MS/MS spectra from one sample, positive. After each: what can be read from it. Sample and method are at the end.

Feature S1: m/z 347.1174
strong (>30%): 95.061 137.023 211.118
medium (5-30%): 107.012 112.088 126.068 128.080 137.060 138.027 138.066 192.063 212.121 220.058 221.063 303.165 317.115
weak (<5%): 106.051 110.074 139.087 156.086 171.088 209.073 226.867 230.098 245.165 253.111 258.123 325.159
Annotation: Formula candidates: C16H19N4O3S+ (score 0.55, explains 90%). Top candidate: [M+H]+ of C16H18N4O3S. Under C16H19N4O3S+: fragments: 258.123 C14H16N3O2+, 139.087 C7H11N2O+, 138.066 C6H8N3O+, 137.060 C8H9O2+, 137.023 C7H5O3+, 128.080 C5H10N3O+, 106.051 C3H8NO3+, 95.061 C5H7N2+. Elutes at 8.1 min.

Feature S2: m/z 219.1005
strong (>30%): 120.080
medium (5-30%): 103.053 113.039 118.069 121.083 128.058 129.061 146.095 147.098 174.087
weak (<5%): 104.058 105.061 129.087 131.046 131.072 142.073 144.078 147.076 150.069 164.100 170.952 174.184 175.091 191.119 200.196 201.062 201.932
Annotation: Formula candidates: C13H15O3+ (score 0.66, explains 45%). Under C13H15O3+: assigned ions: 113.039 C9H5+, 103.053 C8H7+. Elutes at 8.6 min.

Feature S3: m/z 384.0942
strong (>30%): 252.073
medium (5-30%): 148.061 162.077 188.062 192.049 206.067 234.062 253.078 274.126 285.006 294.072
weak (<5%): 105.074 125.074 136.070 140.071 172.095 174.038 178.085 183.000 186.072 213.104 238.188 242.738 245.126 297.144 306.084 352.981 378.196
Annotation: Formula candidates: C17H22NO5S2+ (score 0.24, explains 87%). Elutes at 8.8 min.

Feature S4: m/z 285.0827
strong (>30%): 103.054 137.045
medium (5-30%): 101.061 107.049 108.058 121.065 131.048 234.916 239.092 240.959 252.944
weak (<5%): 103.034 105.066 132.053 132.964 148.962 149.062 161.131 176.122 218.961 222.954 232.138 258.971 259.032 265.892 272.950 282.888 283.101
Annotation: Formula candidates: C10H13N4O6+ (score 0.27, explains 65%). Elutes at 8.9 min.

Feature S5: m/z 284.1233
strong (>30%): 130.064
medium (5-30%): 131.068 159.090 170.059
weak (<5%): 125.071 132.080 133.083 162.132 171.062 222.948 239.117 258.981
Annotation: Formula candidates: C12H18N3O5+ (score 0.26, explains 73%). Elutes at 9.0 min.

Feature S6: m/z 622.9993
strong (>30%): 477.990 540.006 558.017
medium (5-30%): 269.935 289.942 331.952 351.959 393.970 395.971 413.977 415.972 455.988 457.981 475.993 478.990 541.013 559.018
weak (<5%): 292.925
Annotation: Formula candidates: C21H19O18S2+ (score 0.10, explains 100%). Elutes at 9.5 min.

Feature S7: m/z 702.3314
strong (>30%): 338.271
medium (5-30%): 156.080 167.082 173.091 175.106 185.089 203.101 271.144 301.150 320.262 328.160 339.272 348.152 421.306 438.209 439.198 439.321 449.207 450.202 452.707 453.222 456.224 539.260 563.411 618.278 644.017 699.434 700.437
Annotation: Formula candidates: C40H46F2N3O6+ (score 0.84, explains 86%). Top candidate: [M+H]+ of C40H45F2N3O6. Under C40H46F2N3O6+: peaks explained: 301.150 C18H19F2N2+, 185.089 C9H11F2N2+, 175.106 C7H15N2O3+, 173.091 C7H13N2O3+. Elutes at 9.7 min.

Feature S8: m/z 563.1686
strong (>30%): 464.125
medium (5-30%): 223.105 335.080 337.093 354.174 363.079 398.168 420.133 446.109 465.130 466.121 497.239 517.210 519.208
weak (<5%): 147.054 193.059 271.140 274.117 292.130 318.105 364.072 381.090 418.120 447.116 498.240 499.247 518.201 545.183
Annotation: Formula candidates: C26H31N2O10S+ (score 0.09, explains 82%). Elutes at 10.0 min.

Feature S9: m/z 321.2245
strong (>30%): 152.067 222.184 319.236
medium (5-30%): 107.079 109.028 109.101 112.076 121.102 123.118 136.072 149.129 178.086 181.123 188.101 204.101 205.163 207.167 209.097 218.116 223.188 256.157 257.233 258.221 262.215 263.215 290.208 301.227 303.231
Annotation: Fragments with one fitting formula: 123.118 C9H15+, 121.102 C9H13+. Elutes at 11.1 min.

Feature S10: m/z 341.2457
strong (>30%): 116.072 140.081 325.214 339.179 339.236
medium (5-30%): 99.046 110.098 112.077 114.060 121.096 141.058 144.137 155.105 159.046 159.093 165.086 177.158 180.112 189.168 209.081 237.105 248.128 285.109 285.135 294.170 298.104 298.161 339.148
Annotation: Fragments with one fitting formula: 116.072 C5H10NO2+, 112.077 C6H10NO+, 110.098 C7H12N+. Elutes at 11.9 min.

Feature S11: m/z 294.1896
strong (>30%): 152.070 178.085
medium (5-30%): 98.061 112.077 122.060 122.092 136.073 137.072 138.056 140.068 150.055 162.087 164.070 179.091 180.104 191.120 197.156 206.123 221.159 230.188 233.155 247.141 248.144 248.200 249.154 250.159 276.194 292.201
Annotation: Formula candidates: C13H28NO6+ (score 0.11, explains 63%). Elutes at 13.4 min.

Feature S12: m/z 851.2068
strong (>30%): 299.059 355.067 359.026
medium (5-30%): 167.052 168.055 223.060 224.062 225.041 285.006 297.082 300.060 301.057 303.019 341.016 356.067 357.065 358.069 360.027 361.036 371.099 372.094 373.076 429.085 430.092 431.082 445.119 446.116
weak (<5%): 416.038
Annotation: Likely siloxane background ion. Confidence 0.95. Elutes at 13.4 min.

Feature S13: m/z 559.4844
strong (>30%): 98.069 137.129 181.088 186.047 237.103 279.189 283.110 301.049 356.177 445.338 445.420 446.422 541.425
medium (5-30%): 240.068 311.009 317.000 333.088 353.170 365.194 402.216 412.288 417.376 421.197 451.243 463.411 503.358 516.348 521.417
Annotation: Formula candidates: C35H63N2O3+ (score 0.13, explains 44%). Elutes at 13.5 min.

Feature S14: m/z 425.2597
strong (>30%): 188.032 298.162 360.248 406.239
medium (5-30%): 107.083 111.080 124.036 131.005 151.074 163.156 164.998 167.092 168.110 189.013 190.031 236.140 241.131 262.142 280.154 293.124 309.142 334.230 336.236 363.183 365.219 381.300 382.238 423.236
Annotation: Fragments with one fitting formula: 163.156 C6H19N4O+. Elutes at 20.0 min.

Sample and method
Source given for the study: Colostethus panamansis
MS platform: maXis
Sample metadata: setting: ventral skin; medium: R2A broth; extract: ethyl acetate
Dataset: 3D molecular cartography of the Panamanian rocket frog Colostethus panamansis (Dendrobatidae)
